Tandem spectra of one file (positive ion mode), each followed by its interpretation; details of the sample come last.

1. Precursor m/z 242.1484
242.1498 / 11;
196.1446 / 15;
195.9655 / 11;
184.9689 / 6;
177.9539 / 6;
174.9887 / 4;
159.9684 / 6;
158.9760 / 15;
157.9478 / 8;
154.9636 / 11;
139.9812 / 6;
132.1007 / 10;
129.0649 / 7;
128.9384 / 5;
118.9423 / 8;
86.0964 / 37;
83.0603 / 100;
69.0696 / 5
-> Likely formula C11H19N3O3 ([M+H]+, ion C11H20N3O3+). Likely class: Carboxylic acids and derivatives. tR 66 s.
Fragment ions: 69.0696 C5H9+; 83.0603 C4H7N2+; 86.0964 C5H12N+; 129.0649 C5H9N2O2+; 196.1446 C10H18N3O+ (CH2O2 lost); 242.1498 precursor

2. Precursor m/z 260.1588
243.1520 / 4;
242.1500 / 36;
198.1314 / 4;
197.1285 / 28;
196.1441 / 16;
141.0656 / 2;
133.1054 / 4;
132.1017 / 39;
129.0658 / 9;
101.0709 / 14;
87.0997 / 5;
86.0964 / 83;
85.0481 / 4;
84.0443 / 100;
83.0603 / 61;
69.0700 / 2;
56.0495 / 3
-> Tentatively Gln-Leu, CC(C)CC(NC(=O)C(N)CCC(N)=O)C(=O)O or a related isomer (C11H21N3O4, [M+H]+). Likely class: Carboxylic acids and derivatives. tR 68 s.
Fragment ions: 83.0603 C4H7N2+; 84.0443 C4H6NO+; 86.0964 C5H12N+; 101.0709 C4H9N2O+; 129.0658 C5H9N2O2+; 132.1017 C6H14NO2+; 196.1441 C10H18N3O+ (CH2O2 + H2O lost); 197.1285 C10H17N2O2+ (CH5NO2 lost); 242.1500 C11H20N3O3+ (H2O lost)
Chance of each structure for C11H21N3O4 [M+H]+: Gln-Leu, CC(C)CC(NC(=O)C(N)CCC(N)=O)C(=O)O 0.55; Gln-Ile, CCC(C)C(NC(=O)C(N)CCC(N)=O)C(=O)O 0.05; none of these 0.40

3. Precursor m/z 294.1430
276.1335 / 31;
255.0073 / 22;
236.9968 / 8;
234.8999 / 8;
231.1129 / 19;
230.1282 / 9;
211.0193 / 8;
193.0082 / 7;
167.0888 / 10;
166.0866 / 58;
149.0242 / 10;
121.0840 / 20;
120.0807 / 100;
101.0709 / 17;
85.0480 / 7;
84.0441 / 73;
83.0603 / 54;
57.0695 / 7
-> Likely Gln-Phe, NC(=O)CCC(N)C(=O)NC(Cc1ccccc1)C(=O)O or a close isomer (C14H19N3O4, [M+H]+). Likely class: Carboxylic acids and derivatives. tR 102 s.
Fragment ions: 57.0695 C4H9+; 83.0603 C4H7N2+; 84.0441 C4H6NO+; 101.0709 C4H9N2O+; 120.0807 C8H10N+; 149.0242 C8H5O3+; 166.0866 C9H12NO2+; 230.1282 C13H16N3O+ (CH2O2 + H2O lost); 231.1129 C13H15N2O2+ (CH5NO2 lost); 276.1335 C14H18N3O3+ (H2O lost)
Chance of each structure for C14H19N3O4 [M+H]+: Gln-Phe, NC(=O)CCC(N)C(=O)NC(Cc1ccccc1)C(=O)O 0.72; none of these 0.28

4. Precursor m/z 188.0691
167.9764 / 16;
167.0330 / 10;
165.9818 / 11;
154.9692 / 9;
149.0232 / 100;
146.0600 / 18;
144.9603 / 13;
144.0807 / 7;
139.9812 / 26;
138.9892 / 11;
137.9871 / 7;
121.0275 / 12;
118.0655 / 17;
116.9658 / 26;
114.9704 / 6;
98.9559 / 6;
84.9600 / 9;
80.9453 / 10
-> Composition C11H10NO2+; not identified further. Another ion of the same compound would help confirm this. Some main peaks are unassigned, so the spectrum may be mixed. tR 122 s.

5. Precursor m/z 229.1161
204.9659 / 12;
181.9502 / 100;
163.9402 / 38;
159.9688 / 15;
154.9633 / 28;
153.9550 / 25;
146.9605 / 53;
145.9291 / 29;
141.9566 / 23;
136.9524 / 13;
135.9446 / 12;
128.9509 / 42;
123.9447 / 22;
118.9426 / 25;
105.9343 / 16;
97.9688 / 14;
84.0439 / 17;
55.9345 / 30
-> By mass alone: 84.0439 C4H6NO+. No confident formula. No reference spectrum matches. tR 123 s.

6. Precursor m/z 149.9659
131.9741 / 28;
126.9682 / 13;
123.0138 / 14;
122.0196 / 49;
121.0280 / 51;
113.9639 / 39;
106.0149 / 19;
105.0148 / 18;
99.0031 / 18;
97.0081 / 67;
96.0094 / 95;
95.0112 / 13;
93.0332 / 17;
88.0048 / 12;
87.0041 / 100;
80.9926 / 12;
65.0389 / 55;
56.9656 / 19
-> No confident formula. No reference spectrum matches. tR 181 s.

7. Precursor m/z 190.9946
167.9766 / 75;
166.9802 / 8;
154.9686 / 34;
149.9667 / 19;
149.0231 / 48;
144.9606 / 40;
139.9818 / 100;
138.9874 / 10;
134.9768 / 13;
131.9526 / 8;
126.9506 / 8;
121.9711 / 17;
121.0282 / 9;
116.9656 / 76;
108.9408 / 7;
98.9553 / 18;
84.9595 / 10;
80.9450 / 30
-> Likely inorganic or metal-containing ion. tR 193 s.

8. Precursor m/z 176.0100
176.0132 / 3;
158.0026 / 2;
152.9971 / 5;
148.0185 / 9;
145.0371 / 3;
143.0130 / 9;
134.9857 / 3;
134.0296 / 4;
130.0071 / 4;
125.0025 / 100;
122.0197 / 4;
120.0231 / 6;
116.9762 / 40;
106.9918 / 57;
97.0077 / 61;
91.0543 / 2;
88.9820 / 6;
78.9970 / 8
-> Tentative formulas, best first: C5H7NO4P+ (47% of fragment height). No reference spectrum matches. tR 315 s.

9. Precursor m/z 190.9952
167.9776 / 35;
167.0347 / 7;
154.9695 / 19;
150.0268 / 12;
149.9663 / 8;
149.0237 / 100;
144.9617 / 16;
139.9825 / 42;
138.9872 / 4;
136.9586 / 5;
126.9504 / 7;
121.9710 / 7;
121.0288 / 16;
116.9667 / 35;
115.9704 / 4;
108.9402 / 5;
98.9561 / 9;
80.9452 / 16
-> Likely inorganic or metal-containing ion. tR 322 s.

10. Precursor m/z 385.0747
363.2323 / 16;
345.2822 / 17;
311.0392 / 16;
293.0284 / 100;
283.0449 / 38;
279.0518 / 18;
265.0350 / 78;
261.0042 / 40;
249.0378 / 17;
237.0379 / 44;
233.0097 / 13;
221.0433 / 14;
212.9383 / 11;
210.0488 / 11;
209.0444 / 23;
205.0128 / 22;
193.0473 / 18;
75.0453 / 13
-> Losses from the precursor: C6H8O6 to 209.0444, C6H12O6 to 205.0128. No confident formula. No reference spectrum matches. tR 324 s.

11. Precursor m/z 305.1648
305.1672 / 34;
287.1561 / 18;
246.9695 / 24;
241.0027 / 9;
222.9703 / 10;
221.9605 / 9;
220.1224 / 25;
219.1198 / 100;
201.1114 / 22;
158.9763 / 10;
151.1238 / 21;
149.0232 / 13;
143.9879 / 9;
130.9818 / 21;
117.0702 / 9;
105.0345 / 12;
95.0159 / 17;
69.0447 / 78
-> Losses from the precursor: H2O to 287.1561. By mass alone: 151.1238 C9H15N2+, 117.0702 C9H9+, 69.0447 C3H5N2+. No confident formula. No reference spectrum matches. tR 331 s.

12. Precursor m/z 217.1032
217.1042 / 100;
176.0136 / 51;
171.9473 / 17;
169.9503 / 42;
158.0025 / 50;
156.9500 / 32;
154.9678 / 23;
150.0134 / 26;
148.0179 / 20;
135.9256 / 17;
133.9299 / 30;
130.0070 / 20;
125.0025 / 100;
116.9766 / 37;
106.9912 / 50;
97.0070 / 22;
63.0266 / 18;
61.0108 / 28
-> No confident formula. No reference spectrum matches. tR 424 s.

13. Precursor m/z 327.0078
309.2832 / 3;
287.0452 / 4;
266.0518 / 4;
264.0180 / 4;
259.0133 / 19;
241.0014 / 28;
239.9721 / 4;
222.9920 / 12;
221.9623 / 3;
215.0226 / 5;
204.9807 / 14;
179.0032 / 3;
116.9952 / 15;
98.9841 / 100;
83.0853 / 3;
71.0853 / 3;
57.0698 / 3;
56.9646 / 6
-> Tentative composition C9H19Cl3O4P+. tR 479 s.

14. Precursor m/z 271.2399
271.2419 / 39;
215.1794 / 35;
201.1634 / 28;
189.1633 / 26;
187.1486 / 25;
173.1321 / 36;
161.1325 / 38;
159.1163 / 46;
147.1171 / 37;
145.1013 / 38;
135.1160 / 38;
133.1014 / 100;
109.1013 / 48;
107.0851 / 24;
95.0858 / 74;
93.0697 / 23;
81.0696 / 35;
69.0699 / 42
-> Composition C20H31+; not identified further. This scan alone may not settle the call. tR 494 s.
Fragment ions: 69.0699 C5H9+; 81.0696 C6H9+; 93.0697 C7H9+; 95.0858 C7H11+; 107.0851 C8H11+; 109.1013 C8H13+; 133.1014 C10H13+; 135.1160 C10H15+; 145.1013 C11H13+; 147.1171 C11H15+; 159.1163 C12H15+; 161.1325 C12H17+; 173.1321 C13H17+ (C7H14 lost); 187.1486 C14H19+ (C6H12 lost); 189.1633 C14H21+ (C6H10 lost); 201.1634 C15H21+ (C5H10 lost); 215.1794 C16H23+ (C4H8 lost); 271.2419 precursor

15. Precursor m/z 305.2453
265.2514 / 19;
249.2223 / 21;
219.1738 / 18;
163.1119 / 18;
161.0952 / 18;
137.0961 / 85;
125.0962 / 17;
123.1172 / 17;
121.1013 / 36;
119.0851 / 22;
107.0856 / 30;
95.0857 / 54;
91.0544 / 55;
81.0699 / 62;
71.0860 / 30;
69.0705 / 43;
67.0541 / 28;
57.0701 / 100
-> Likely formula C20H32O2 ([M+H]+, ion C20H33O2+). tR 593 s.
Fragment ions: 57.0701 C4H9+; 67.0541 C5H7+; 69.0705 C5H9+; 71.0860 C5H11+; 81.0699 C6H9+; 91.0544 C7H7+; 95.0857 C7H11+; 107.0856 C8H11+; 119.0851 C9H11+; 121.1013 C9H13+; 123.1172 C9H15+; 125.0962 C8H13O+; 137.0961 C9H13O+; 161.0952 C11H13O+; 163.1119 C11H15O+; 219.1738 C15H23O+ (C5H10O lost); 249.2223 C17H29O+ (C3H4O lost)

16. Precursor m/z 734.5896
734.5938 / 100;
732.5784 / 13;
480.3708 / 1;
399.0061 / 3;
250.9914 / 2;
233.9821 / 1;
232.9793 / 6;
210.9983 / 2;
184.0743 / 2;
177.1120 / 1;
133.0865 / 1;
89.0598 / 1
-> By mass alone: 133.0865 C6H13O3+, 89.0598 C4H9O2+. No confident formula. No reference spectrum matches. tR 634 s.

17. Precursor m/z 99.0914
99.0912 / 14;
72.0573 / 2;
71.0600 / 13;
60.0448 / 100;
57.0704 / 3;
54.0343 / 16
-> Likely formula C5H10N2 ([M+H]+, ion C5H11N2+). Some main peaks are unassigned, so the spectrum may be mixed. tR 714 s.

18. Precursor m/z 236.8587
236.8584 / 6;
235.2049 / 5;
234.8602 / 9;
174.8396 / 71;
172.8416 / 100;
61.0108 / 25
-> Likely inorganic or metal-containing ion. tR 769 s.

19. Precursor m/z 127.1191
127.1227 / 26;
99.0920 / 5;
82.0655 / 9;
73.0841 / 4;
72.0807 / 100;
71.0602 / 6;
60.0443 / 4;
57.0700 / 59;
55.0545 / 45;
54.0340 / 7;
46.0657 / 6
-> No confident formula. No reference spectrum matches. tR 794 s.

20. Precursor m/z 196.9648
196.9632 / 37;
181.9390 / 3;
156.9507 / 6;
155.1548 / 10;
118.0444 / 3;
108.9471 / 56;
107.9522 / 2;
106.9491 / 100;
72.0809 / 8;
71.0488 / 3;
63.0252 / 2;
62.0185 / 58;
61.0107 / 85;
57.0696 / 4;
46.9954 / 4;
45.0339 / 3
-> No confident formula. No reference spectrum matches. tR 816 s.

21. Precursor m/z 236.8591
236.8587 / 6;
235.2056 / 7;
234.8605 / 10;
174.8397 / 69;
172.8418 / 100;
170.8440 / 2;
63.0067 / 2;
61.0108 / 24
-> Likely inorganic or metal-containing ion. tR 883 s.

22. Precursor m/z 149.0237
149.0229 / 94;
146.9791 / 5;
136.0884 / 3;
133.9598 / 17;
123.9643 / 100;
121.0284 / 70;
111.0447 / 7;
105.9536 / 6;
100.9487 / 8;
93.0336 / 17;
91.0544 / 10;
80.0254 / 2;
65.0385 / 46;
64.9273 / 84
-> No confident formula. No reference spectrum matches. tR 908 s.

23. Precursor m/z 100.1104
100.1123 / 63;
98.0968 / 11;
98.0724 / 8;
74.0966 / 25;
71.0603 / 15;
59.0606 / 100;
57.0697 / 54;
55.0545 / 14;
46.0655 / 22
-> By mass alone: 74.0966 C4H12N+, 57.0697 C4H9+. No confident formula. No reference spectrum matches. tR 924 s.

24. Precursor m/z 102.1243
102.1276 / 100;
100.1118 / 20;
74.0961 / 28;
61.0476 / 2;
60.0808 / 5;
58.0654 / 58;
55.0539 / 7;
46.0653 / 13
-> Likely formula C6H15N ([M+H]+, ion C6H16N+). Likely class: Organonitrogen compounds. tR 928 s.
Fragment ions: 46.0653 C2H8N+ (C4H8 lost); 55.0539 C4H7+ (C2H9N lost); 58.0654 C3H8N+ (C3H8 lost); 60.0808 C3H10N+ (C3H6 lost); 74.0961 C4H12N+ (C2H4 lost); 102.1276 precursor
Chance of each structure for C6H15N [M+H]+: Triethylamine, CCN(CC)CC 0.27; hexylamine, CCCCCCN 0.12; none of these 0.61

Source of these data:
Source: Taonia atomaria
Acquired on: LCMS-qTOF
Preparation in this study: Algal surface extracted for 5 seconds with methanol; analysed by LC-qTOF mass spectrometry.
Sample: material: algal surface extract; extract: methanol, 5 s surface rinse
Data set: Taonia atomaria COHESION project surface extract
Tags: Seaweed, Surface, Brown algae, Surface metabolites
Accession: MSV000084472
